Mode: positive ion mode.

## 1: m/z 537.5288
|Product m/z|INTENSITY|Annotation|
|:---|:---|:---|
|218.8644|57||
|262.8643|62||
|274.7978|97||
|281.2967|171|C18H37N2+|
|282.2788|999|C18H36NO+|
|283.2801|59||
|299.3037|173|C18H39N2O+|
|300.3082|86||
|308.8074|57||
|318.7893|266||
|319.7983|130||
|363.7761|99||
|408.7883|82||
|453.7803|182||
|469.7903|58||
|471.7885|132||
|471.8158|94||
|477.2942|63||
|489.8035|153||
|513.8063|61||
|535.4073|67||
|537.5311|478|precursor|
Best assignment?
Best ion formula, uncertain: C34H69N2O2+. A better scan would help confirm this. (p = 0.62). It comes off at 544 s.
Structure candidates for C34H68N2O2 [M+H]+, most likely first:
- N-[2-(hexadecanoylamino)ethyl]hexadecanamide, CCCCCCCCCCCCCCCC(=O)NCCNC(=O)CCCCCCCCCCCCCCC, p=20%
- none of these, p=80%

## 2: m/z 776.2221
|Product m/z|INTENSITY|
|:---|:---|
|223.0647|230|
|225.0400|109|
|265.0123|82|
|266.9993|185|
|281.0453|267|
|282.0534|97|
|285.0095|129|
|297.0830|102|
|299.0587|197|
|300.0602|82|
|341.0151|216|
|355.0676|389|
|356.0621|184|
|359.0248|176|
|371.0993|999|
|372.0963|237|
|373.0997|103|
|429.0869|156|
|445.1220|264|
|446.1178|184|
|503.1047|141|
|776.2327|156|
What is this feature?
Likely siloxane background ion. (p = 0.95). It comes off at 545 s.

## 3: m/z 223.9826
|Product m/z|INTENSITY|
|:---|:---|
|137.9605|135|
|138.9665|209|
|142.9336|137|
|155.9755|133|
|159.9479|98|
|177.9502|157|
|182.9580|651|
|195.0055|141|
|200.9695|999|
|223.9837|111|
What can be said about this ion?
Likely inorganic or metal-containing ion. A better scan would help confirm this. (p = 0.77). It comes off at 548 s.

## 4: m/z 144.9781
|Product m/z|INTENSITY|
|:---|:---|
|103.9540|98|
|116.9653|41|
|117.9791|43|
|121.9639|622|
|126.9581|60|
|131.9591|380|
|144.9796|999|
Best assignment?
Likely inorganic or metal-containing ion. (p = 0.80). It comes off at 558 s.

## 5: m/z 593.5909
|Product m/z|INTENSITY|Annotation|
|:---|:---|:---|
|124.0816|58||
|250.9642|45||
|287.8658|77||
|309.3228|193|C20H41N2+|
|310.3072|506|C20H40NO+|
|310.7656|64||
|311.3091|229||
|327.3376|510|C20H43N2O+|
|328.3408|131||
|335.1407|64||
|338.3309|78||
|355.0678|143||
|357.0717|61||
|385.2202|77||
|422.9775|58||
|428.0936|54||
|428.2218|64||
|512.0638|50||
|553.5944|64|C37H77O2+ loss of CN2|
|556.1655|46||
|561.0897|44||
|593.5951|999|precursor|
What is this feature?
Best ion formula, uncertain: C38H77N2O2+. A better scan would help confirm this. (p = 0.70). It comes off at 561 s.
Structure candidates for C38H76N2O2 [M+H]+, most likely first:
- CCCCCCCCCCCCCCCCCC(=O)NCCNC(=O)CCCCCCCCCCCCCCCCC, p=27%
- CC(C)CCCCCCCCCCCCCCC(=O)NCCNC(=O)CCCCCCCCCCCCCCC(C)C, p=4%
- none of these, p=69%

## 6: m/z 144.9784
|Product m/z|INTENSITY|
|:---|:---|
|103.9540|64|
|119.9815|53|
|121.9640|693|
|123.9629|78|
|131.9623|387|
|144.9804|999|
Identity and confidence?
Likely inorganic or metal-containing ion. A better scan would help confirm this. (p = 0.78). It comes off at 561 s.

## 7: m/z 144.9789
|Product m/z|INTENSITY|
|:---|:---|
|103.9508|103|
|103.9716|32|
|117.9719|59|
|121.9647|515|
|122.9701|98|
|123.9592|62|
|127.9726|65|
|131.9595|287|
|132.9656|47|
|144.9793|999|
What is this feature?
Likely inorganic or metal-containing ion. (p = 0.80). It comes off at 562 s.

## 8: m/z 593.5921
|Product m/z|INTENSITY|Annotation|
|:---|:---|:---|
|194.9984|34||
|223.0735|60||
|267.0276|36||
|282.2911|72||
|299.0667|32||
|309.3267|194|C20H41N2+|
|310.3073|728|C20H40NO+|
|311.2280|48||
|311.3111|178||
|326.3064|33|C20H40NO2+|
|327.1447|34||
|327.3345|220|C20H43N2O+|
|328.3411|77||
|361.0020|31||
|404.7535|36||
|446.0026|34||
|535.5051|32||
|570.4078|36||
|573.4872|31||
|591.3679|31||
|591.5052|40||
|593.5978|999|precursor|
What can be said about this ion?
Tentatively CCCCCCCCCCCCCCCCCC(=O)NCCNC(=O)CCCCCCCCCCCCCCCCC or a related isomer (C38H76N2O2, [M+H]+). A better scan would help confirm this. (p = 0.54). It comes off at 564 s.
Structure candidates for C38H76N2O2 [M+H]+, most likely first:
- CCCCCCCCCCCCCCCCCC(=O)NCCNC(=O)CCCCCCCCCCCCCCCCC, p=54%
- none of these, p=46%

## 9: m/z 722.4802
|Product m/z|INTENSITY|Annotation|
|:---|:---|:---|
|251.0553|42||
|327.0753|90|C18H16O4P+|
|330.8600|31||
|363.2004|40||
|383.1385|171||
|384.1463|33||
|439.1998|219|C26H32O4P+|
|440.2018|141|C25H31NO4P+|
|495.2646|610|C30H40O4P+|
|496.2657|155||
|551.3306|239|C34H48O4P+|
|551.4822|35||
|552.3283|109|C33H47NO4P+|
|607.3869|233|C38H56O4P+|
|608.3970|155||
|663.4537|999|C42H64O4P+ loss of C2H5NO|
|664.4608|354||
|665.4583|169||
|666.4896|33||
|680.2408|32||
|685.4305|205||
|703.1135|32||
What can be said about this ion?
Best ion formula, uncertain: C44H69NO5P+. (p = 0.58). It comes off at 565 s.

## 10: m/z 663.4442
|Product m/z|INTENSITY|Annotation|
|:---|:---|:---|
|101.0678|25||
|123.1272|26||
|228.1220|46||
|229.1165|36||
|307.9239|29||
|327.0768|167||
|328.0753|38||
|359.0177|26||
|373.2949|26||
|383.1371|192|C22H24O4P+|
|384.1425|49||
|439.1972|280||
|440.2046|108||
|495.2626|482|C30H40O4P+|
|496.2683|163||
|551.3276|301|C34H48O4P+|
|552.3343|104||
|553.3449|26|C34H50O4P+|
|607.3907|273|C38H56O4P+ loss of C4H8|
|608.3918|165||
|646.6339|26||
|663.4537|999|precursor|
Annotation?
Likely Tris(2,4-di-tert-butylphenyl)phosphate, CC(C)(C)c1ccc(OP(=O)(Oc2ccc(C(C)(C)C)cc2C(C)(C)C)Oc2ccc(C(C)(C)C)cc2C(C)(C)C)c(C(C)(C)C)c1 (C42H63O4P, [M+H]+). (p = 0.81). It comes off at 566 s.
Structure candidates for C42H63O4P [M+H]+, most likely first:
- Tris(2,4-di-tert-butylphenyl)phosphate, CC(C)(C)c1ccc(OP(=O)(Oc2ccc(C(C)(C)C)cc2C(C)(C)C)Oc2ccc(C(C)(C)C)cc2C(C)(C)C)c(C(C)(C)C)c1, p=81%
- none of these, p=19%

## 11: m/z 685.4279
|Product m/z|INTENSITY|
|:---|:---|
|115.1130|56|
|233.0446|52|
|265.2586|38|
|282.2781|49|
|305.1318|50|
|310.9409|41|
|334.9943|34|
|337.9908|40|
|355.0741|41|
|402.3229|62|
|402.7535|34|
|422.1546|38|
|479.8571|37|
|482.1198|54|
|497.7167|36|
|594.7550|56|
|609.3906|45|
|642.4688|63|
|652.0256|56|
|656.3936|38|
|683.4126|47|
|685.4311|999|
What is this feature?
Best ion formula, uncertain: C42H63NaO4P+. This ion alone may not settle the call. It comes off at 568 s.

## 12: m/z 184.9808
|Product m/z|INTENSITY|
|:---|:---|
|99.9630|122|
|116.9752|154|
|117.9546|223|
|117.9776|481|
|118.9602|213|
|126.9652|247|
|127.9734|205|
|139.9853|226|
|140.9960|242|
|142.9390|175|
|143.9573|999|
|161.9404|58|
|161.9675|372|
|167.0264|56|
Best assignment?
Likely inorganic or metal-containing ion. (p = 0.80). It comes off at 571 s.

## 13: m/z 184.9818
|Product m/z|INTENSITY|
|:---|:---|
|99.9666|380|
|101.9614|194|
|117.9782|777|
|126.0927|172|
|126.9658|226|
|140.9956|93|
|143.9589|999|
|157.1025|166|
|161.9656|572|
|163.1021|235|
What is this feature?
Likely inorganic or metal-containing ion. (p = 0.80). It comes off at 578 s.

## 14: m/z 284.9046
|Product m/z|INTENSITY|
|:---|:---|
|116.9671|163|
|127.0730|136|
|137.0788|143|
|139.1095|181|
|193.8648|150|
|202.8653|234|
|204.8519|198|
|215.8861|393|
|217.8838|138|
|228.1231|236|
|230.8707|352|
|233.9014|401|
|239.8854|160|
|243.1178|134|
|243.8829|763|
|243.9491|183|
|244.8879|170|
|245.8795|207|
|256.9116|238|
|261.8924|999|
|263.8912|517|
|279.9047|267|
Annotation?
Likely inorganic or metal-containing ion. A better scan would help confirm this. (p = 0.72). It comes off at 579 s.

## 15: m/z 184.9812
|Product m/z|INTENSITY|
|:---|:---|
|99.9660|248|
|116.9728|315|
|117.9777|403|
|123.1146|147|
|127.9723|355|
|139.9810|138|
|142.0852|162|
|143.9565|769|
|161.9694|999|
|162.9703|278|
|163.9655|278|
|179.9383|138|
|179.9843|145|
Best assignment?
Likely inorganic or metal-containing ion. (p = 0.80). It comes off at 583 s.

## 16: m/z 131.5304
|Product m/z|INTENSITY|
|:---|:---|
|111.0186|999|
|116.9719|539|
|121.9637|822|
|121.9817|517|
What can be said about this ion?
Likely inorganic or metal-containing ion. A better scan would help confirm this. (p = 0.69). It comes off at 586 s.

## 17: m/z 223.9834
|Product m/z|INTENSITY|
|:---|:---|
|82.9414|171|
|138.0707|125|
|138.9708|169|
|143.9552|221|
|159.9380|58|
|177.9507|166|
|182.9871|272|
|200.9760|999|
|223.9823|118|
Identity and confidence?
Likely inorganic or metal-containing ion. A better scan would help confirm this. (p = 0.77). It comes off at 591 s.

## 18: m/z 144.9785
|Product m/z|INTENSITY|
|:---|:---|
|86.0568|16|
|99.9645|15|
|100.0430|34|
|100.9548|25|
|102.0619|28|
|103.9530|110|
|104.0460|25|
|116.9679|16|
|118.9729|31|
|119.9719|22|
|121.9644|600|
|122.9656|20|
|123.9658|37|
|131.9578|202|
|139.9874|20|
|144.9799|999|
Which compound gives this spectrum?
Likely inorganic or metal-containing ion. (p = 0.80). It comes off at 592 s.

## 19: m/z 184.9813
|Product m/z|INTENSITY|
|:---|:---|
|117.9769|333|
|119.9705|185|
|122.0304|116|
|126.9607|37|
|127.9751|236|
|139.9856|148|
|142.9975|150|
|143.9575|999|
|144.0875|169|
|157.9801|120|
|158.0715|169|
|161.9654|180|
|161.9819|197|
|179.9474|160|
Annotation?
Likely inorganic or metal-containing ion. A better scan would help confirm this. (p = 0.75). It comes off at 593 s.

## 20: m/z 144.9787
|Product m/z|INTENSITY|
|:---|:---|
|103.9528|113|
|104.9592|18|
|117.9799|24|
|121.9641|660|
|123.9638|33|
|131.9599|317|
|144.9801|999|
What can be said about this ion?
Likely inorganic or metal-containing ion. (p = 0.80). It comes off at 594 s.

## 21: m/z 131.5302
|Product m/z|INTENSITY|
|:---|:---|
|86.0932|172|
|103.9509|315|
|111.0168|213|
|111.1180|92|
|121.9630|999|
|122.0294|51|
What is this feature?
Likely inorganic or metal-containing ion. A better scan would help confirm this. (p = 0.54). It comes off at 594 s.

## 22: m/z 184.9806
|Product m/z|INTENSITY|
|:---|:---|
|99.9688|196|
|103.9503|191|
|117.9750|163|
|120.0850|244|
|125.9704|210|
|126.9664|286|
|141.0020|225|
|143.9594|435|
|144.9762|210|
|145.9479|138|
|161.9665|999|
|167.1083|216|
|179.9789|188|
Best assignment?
Likely inorganic or metal-containing ion. A better scan would help confirm this. (p = 0.72). It comes off at 595 s.

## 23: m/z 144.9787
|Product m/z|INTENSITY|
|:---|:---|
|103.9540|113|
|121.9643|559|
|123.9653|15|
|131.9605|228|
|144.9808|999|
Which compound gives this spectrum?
Likely inorganic or metal-containing ion. (p = 0.80). It comes off at 595 s.

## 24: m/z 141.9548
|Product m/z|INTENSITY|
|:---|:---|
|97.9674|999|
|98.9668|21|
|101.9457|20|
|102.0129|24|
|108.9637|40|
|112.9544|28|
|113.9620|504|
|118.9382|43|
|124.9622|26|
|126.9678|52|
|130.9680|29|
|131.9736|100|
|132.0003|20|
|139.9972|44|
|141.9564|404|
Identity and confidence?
Likely inorganic or metal-containing ion. (p = 0.80). It comes off at 600 s.

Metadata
Acquired on: maXis
Sample metadata: run type: blank
Data set: skin swabs
